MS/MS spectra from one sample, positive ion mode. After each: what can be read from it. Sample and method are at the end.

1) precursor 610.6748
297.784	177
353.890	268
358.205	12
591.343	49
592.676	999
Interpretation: Likely inorganic or metal-containing ion. Retention time: 70.9 min.

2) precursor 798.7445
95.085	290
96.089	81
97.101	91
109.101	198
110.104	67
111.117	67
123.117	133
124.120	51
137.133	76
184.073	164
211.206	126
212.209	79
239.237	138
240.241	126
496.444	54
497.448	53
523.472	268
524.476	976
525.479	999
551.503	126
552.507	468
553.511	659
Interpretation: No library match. No formula scored well. Low-mass fragments fit 137.133 C10H17+, 123.117 C9H15+, 111.117 C8H15+, 109.101 C8H13+, 97.101 C7H13+, 95.085 C7H11+. Retention time: 70.4 min.

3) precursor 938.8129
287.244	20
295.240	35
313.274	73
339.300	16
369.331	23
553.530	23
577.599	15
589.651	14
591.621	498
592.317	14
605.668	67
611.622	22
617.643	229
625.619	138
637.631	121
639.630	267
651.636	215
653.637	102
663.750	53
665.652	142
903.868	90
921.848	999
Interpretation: Tentative composition C60H108NO6+. Retention time: 71.0 min.

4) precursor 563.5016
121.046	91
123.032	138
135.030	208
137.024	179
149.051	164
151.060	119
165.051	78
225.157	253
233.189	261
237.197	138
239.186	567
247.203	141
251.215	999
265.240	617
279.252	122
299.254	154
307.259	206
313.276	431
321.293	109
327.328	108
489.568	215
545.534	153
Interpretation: The ion is C36H67O4+. A better scan would help confirm this. Retention time: 70.9 min.

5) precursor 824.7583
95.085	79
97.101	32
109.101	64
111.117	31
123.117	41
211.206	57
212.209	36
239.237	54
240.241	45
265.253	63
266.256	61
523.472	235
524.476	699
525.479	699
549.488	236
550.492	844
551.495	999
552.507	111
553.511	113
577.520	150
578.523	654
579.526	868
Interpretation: Tentative composition C51H100NO6+. The selected precursor is its M+2 isotope peak. Retention time: 70.4 min.

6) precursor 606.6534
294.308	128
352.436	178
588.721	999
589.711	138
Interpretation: Likely inorganic or metal-containing ion. A better scan would help confirm this. Retention time: 70.3 min.

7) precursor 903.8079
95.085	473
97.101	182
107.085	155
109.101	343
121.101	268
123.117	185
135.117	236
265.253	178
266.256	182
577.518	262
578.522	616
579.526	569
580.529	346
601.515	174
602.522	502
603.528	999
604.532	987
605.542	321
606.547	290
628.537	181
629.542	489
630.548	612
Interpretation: The ion is C56H107N2O6+. Another ion of the same compound would help confirm this. Retention time: 70.9 min.
Peak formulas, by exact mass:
- 630.548 C40H72NO4+
- 606.547 C38H72NO4+
- 604.532 C38H70NO4+
- 601.515 C34H69N2O6+
- 580.529 C36H70NO4+
- 577.518 C37H69O4+
- 265.253 C18H33O+
- 135.117 C10H15+
- 123.117 C9H15+
- 121.101 C9H13+
- 109.101 C8H13+
- 107.085 C8H11+
- 97.101 C7H13+
- 95.085 C7H11+

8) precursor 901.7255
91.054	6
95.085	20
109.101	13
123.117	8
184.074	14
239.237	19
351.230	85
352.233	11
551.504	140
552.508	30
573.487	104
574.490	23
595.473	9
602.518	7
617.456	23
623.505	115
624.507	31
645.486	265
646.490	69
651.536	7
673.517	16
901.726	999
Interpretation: Tentative composition C57H98NaO6+. Retention time: 70.2 min.
Peak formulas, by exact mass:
- 901.726 C57H98NaO6+ precursor
- 673.517 C43H70NaO4+
- 645.486 C41H66NaO4+
- 623.505 C41H67O4+
- 617.456 C39H62NaO4+
- 351.230 C22H32NaO2+
- 239.237 C16H31O+
- 109.101 C8H13+
- 95.085 C7H11+

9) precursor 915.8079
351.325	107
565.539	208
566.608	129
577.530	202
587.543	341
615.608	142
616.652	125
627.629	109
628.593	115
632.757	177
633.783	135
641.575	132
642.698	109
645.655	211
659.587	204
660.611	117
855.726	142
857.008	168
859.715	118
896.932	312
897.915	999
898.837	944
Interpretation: Tentative composition C57H107N2O6+. Another ion of the same compound would help confirm this. Retention time: 70.7 min.

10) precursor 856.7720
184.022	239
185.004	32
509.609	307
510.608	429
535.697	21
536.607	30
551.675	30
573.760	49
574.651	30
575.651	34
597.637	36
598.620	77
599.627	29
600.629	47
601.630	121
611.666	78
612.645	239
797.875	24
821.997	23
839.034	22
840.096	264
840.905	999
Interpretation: Tentative composition C55H102NO5+. A better scan would help confirm this. Retention time: 71.0 min.

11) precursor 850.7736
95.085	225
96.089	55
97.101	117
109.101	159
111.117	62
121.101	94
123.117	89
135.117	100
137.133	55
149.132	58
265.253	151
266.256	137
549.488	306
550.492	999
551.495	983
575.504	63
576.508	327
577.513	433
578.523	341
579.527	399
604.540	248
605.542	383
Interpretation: Tentative composition C53H102NO6+. The selected precursor is its M+2 isotope peak. Retention time: 70.5 min.

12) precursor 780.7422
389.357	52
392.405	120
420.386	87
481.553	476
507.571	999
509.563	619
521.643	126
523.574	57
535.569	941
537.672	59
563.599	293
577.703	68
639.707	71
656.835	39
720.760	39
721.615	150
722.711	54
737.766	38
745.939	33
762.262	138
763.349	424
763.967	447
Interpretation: Tentative composition C49H98NO5+. Retention time: 71.0 min.

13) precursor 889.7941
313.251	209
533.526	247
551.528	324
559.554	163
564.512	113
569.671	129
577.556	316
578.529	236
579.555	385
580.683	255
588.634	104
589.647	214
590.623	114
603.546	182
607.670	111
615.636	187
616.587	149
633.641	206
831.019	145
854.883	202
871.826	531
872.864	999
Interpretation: Tentative composition C55H105N2O6+. Another ion of the same compound would help confirm this. Retention time: 70.5 min.

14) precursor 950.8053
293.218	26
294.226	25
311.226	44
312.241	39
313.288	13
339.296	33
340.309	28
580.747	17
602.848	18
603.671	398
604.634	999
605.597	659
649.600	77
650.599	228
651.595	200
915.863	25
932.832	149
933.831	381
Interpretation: Tentative composition C61H106NO6+. The selected precursor is its M+2 isotope peak. Retention time: 70.3 min.

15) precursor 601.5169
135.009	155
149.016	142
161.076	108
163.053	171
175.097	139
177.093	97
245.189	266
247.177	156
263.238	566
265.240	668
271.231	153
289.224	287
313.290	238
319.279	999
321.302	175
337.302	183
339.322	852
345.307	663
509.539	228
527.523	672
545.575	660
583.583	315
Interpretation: Tentative composition C39H69O4+. A better scan would help confirm this. Retention time: 70.8 min.

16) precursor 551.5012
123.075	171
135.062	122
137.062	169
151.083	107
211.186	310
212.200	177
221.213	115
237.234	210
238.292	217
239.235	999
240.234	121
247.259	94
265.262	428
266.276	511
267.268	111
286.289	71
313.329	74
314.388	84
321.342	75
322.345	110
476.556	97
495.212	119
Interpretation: The ion is C35H67O4+. A better scan would help confirm this. Retention time: 70.5 min.

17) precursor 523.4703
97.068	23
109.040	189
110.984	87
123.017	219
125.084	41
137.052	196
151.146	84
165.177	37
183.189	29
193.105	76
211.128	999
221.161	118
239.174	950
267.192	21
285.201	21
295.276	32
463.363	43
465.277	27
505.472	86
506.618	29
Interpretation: The ion is C33H63O4+. A better scan would help confirm this. Retention time: 70.6 min.

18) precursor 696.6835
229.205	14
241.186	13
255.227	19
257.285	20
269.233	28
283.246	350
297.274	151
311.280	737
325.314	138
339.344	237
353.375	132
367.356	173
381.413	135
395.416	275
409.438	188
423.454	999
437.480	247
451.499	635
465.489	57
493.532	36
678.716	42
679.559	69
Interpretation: Tentative composition C44H90NO4+. A better scan would help confirm this. Retention time: 71.0 min.

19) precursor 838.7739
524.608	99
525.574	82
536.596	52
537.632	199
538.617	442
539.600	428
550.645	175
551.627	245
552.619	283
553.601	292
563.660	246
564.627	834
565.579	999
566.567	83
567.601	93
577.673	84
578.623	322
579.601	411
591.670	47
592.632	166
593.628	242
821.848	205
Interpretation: Tentative composition C52H102NO6+. The selected precursor is its M+2 isotope peak. Retention time: 70.9 min.

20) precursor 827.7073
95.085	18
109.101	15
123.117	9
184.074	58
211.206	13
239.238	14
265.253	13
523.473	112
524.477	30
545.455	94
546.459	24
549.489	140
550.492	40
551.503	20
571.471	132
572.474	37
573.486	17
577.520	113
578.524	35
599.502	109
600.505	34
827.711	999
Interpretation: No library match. No formula scored well. Low-mass fragments fit 123.117 C9H15+, 109.101 C8H13+, 95.085 C7H11+. Retention time: 70.4 min.

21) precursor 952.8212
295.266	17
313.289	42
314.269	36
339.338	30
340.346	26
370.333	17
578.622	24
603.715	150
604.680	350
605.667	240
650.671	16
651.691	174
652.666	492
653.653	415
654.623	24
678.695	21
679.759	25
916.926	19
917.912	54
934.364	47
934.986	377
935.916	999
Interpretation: The ion is C61H108NO6+. The selected precursor is its M+2 isotope peak. Retention time: 70.6 min.

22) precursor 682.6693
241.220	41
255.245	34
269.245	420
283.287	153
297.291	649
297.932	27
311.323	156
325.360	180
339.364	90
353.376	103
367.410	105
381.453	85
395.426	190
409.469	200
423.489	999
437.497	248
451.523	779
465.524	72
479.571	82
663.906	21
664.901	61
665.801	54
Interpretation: Tentative composition C43H88NO4+. Retention time: 70.6 min.

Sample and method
Organism: Homo sapiens
Acquired on: LTQ Orbitrap Velos
Preparation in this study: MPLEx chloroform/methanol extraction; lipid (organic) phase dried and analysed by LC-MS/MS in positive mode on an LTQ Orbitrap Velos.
Method: lipidomics, positive mode
Material: Calu-3 2B4 cells
Time: 12 hours
Treatment: mock infection
Project: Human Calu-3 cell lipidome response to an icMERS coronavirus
